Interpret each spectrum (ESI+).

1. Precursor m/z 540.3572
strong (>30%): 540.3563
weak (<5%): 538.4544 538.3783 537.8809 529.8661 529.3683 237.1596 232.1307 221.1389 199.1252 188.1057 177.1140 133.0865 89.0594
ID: Low-mass fragments fit 133.0865 C6H13O3+, 89.0594 C4H9O2+. Commonly read as 133.0865 (polyethylene glycol unit), 89.0594 (polyethylene glycol unit), though other structures fit. Formula: undetermined. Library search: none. Elutes at 7.5 min.

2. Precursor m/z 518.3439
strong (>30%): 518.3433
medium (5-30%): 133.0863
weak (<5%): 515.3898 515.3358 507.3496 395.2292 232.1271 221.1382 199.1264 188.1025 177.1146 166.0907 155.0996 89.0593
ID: Low-mass fragments fit 133.0863 C6H13O3+, 89.0593 C4H9O2+. Commonly read as 133.0863 (polyethylene glycol unit), 89.0593 (polyethylene glycol unit), though other structures fit. Formula: undetermined. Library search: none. Elutes at 7.5 min.

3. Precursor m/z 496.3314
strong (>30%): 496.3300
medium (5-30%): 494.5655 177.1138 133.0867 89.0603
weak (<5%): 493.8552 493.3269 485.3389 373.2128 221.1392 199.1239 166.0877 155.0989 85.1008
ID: Low-mass fragments fit 133.0867 C6H13O3+, 89.0603 C4H9O2+, 85.1008 C6H13+. Commonly read as 133.0867 (polyethylene glycol unit), 89.0603 (polyethylene glycol unit), though other structures fit. Formula: undetermined. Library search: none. Elutes at 7.5 min.

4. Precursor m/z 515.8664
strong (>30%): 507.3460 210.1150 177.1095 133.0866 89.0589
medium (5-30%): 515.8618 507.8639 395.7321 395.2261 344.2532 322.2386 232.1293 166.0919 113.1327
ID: Low-mass fragments fit 133.0866 C6H13O3+, 113.1327 C8H17+. Commonly read as 133.0866 (polyethylene glycol unit), though other structures fit. Formula: undetermined. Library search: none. Elutes at 7.5 min.

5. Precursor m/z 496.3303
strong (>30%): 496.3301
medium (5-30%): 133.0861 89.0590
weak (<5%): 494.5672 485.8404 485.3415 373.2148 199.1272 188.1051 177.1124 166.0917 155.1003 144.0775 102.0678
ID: Low-mass fragments fit 133.0861 C6H13O3+. Commonly read as 133.0861 (polyethylene glycol unit), though other structures fit. Formula: undetermined. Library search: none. Elutes at 7.5 min.

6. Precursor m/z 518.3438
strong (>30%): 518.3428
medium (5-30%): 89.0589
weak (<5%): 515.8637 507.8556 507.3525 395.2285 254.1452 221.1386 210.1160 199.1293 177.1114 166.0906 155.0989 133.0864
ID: Low-mass fragments fit 133.0864 C6H13O3+. Commonly read as 133.0864 (polyethylene glycol unit), though other structures fit. Formula: undetermined. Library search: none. Elutes at 7.5 min.

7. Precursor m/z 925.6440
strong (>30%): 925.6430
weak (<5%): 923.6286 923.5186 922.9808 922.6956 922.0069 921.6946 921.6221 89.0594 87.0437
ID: Ion formula probably C46H94NaO16+. Another ion of the same compound would help confirm this. Elutes at 7.5 min.

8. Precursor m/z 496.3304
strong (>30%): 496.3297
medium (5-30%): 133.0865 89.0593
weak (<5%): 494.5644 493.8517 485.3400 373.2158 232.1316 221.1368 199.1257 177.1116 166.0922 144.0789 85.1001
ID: Low-mass fragments fit 133.0865 C6H13O3+, 89.0593 C4H9O2+. Commonly read as 133.0865 (polyethylene glycol unit), 89.0593 (polyethylene glycol unit), though other structures fit. Formula: undetermined. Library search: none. Elutes at 7.5 min.

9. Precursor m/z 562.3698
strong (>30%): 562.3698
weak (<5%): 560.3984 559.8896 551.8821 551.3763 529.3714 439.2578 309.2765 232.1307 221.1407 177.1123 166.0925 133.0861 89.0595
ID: Low-mass fragments fit 133.0861 C6H13O3+, 89.0595 C4H9O2+. Commonly read as 133.0861 (polyethylene glycol unit), 89.0595 (polyethylene glycol unit), though other structures fit. Formula: undetermined. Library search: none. Elutes at 7.5 min.

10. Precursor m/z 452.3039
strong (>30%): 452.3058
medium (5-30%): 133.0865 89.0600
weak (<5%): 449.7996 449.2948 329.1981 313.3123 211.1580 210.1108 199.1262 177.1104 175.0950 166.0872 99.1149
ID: Low-mass fragments fit 166.0872 C9H12NO2+, 133.0865 C6H13O3+, 89.0600 C4H9O2+. Commonly read as 133.0865 (polyethylene glycol unit), 89.0600 (polyethylene glycol unit), though other structures fit. Formula: undetermined. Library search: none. Elutes at 7.6 min.

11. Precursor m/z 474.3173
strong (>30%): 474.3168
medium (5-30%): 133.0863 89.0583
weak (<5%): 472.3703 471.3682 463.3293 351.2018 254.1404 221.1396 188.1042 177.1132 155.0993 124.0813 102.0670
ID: Low-mass fragments fit 133.0863 C6H13O3+. Commonly read as 133.0863 (polyethylene glycol unit), though other structures fit. Formula: undetermined. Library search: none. Elutes at 7.6 min.

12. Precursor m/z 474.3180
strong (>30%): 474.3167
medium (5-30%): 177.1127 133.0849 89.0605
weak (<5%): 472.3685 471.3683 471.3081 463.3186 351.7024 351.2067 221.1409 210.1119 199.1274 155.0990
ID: Low-mass fragments fit 89.0605 C4H9O2+. Commonly read as 89.0605 (polyethylene glycol unit), though other structures fit. Formula: undetermined. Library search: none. Elutes at 7.5 min.

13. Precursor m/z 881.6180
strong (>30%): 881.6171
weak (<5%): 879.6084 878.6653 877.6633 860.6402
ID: Ion formula probably C44H90NaO15+. Another ion of the same compound would help confirm this. Elutes at 7.6 min.

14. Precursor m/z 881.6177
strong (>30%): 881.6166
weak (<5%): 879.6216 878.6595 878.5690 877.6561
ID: Composition C44H90NaO15+; not identified further. Another ion of the same compound would help confirm this. Elutes at 7.6 min.

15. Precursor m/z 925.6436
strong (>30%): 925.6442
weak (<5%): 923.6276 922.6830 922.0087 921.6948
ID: Ion formula probably C46H94NaO16+. Another ion of the same compound would help confirm this. Elutes at 7.6 min.
